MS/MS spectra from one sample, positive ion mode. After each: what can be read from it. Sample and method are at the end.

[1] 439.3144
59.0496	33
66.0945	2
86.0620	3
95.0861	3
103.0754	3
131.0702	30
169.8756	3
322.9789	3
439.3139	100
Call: Low-mass fragments fit 131.0702 C6H11O3+, 103.0754 C5H11O2+, 95.0861 C7H11+, 59.0496 C3H7O+. Candidate ion formulas, none certain: C24H43N2O5+ (69% of fragment height). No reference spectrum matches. Observed at 4.3 min.

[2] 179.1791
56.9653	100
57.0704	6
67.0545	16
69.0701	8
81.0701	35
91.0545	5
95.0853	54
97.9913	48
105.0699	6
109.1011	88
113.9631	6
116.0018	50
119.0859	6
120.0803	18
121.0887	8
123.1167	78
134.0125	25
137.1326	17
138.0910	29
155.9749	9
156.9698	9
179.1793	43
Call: Mass differences fit C3H6 to 137.1326, C4H8 to 123.1167. Low-mass fragments fit 137.1326 C10H17+, 123.1167 C9H15+, 109.1011 C8H13+, 95.0853 C7H11+, 81.0701 C6H9+, 69.0701 C5H9+, 67.0545 C5H7+, 57.0704 C4H9+. No formula scored well. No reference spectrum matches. Observed at 4.1 min.

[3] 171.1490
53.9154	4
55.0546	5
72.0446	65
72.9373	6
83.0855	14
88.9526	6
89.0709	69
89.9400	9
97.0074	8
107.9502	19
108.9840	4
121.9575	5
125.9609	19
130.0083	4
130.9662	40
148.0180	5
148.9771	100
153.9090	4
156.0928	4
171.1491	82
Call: Tentative composition C9H19N2O+. Observed at 4.1 min.

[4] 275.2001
67.0543	7	C5H7+
81.0699	9	C6H9+
91.0544	25	C7H7+
105.0699	18	C8H9+
119.0856	23	C9H11+
121.1010	7	C9H13+
131.0855	10	C10H11+
133.1012	30	C10H13+
145.1008	20	C11H13+
147.1170	18	C11H15+
149.0965	20	C10H13O+
159.1164	9	C12H15+
200.0295	23
202.0323	9
216.0482	11
217.0317	30
231.0477	29
239.1783	7	C18H23+ (2 H2O lost)
244.0430	19
257.1896	8	C18H25O+ (H2O lost)
259.0422	11
275.2005	100	precursor
Call: The ion is C18H27O2+. Estimated probability 0.99. Observed at 4.2 min.

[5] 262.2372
56.0499	6	C3H6N+
57.0704	3	C4H9+
58.0655	4	C3H8N+
74.0601	6	C3H8NO+
88.0756	5	C4H10NO+
90.9765	4
122.0813	8	C4H12NO3+
145.9919	4
214.2164	50	C13H28NO+ (CH4O2 lost)
262.2375	100	precursor
Call: Tentatively N,N-bis(2-hydroxyethyl)decan-1-amine oxide, CCCCCCCCCC[N+]([O-])(CCO)CCO or a related isomer (C14H31NO3, [M+H]+). Estimated probability 0.64. Observed at 4.4 min.
Candidates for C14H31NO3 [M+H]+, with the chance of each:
  N,N-bis(2-hydroxyethyl)decan-1-amine oxide, CCCCCCCCCC[N+]([O-])(CCO)CCO: 0.64
  none of these: 0.36

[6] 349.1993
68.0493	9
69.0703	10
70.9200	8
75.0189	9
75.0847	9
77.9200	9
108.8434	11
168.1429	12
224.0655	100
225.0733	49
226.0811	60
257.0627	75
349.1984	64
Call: Low-mass fragments fit 69.0703 C5H9+, 68.0493 C4H6N+. No formula scored well. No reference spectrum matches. Observed at 3.9 min.

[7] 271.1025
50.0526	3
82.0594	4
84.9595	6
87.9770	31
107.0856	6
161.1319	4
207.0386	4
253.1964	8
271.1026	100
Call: No formula scored well. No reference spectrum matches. Observed at 4.0 min.

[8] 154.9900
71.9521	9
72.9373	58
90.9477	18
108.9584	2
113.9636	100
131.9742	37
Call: Likely inorganic or metal-containing ion. Estimated probability 0.80. Observed at 4.3 min.

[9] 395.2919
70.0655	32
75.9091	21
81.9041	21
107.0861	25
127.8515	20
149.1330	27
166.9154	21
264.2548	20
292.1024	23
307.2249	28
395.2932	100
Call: Tentative composition C22H39N2O4+. A better scan would help confirm this. Observed at 4.4 min.

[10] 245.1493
55.0547	4	C4H7+
57.0703	9	C4H9+
61.0400	64
69.0701	58	C5H9+
71.0857	14	C5H11+
86.0963	9	C5H12N+
87.0189	5	C2H3N2O2+
87.0803	7	C5H11O+
111.1168	34	C8H15+
139.1116	100	C9H15O+
140.1149	6
156.1383	21	C9H18NO+ (C2H3NO3 lost)
157.1221	21	C9H17O2+ (C2H4N2O2 lost)
184.1335	4	C10H18NO2+ (CH3NO2 lost)
199.1443	9	C10H19N2O2+ (CH2O2 lost)
227.1395	10	C11H19N2O3+ (H2O lost)
245.1485	6	precursor
Call: Tentatively 2-(carbamoylcarbamoyl)-2-ethyl-3-methylhexanoic acid, CCCC(C)C(CC)(C(=O)O)C(=O)NC(N)=O (C11H20N2O4, [M+H]+). Estimated probability 0.67. Observed at 4.2 min.
Candidates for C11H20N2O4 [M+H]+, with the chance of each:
  2-(carbamoylcarbamoyl)-2-ethyl-3-methylhexanoic acid, CCCC(C)C(CC)(C(=O)O)C(=O)NC(N)=O: 0.67
  none of these: 0.33

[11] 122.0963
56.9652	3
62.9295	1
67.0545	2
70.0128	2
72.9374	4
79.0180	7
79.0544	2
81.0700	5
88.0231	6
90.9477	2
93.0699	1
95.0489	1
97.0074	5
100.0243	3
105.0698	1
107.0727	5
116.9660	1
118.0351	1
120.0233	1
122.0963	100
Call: The ion is C8H12N+. Observed at 4.1 min.

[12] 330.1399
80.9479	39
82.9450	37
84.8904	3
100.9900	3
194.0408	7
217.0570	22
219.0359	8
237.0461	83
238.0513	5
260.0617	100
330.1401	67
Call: The ion is C12H20N5O6+. Another ion of the same compound would help confirm this. Observed at 4.0 min.

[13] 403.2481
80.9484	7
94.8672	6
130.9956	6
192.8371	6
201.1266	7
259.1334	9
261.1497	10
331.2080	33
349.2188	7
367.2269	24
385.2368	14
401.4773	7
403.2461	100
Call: Likely formula C24H34O5 ([M+H]+, ion C24H35O5+). Observed at 4.0 min.

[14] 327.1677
106.1305	2
147.0656	5
179.0199	3
202.0836	58	C10H13NNaO2+
327.1677	100	precursor
Call: Likely formula C17H24N2O3 ([M+Na]+, ion C17H24N2NaO3+). Estimated probability 0.81. Observed at 3.9 min.
Candidates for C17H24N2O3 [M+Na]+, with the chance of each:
  Tilisolol, Cn1cc(OCC(O)CNC(C)(C)C)c2ccccc2c1=O: 0.10
  none of these: 0.90

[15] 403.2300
60.0625	4
112.9624	5
306.3374	6
330.2900	5
331.2083	72	C15H32NaO6+ (C3H4O2 lost)
385.2391	8
403.2288	100	precursor
Call: Tentative composition C18H36NaO8+. Estimated probability 0.50. Observed at 3.9 min.

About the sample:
Species: Rattus
Mass spectrometer: Q Exactive
Preparation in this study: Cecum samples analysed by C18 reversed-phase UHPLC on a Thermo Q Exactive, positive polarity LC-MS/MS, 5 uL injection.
Run details: material: cecum; method: C18 reversed-phase UHPLC, Q Exactive, positive mode
Dataset: SEED - Rat Cecum
Repository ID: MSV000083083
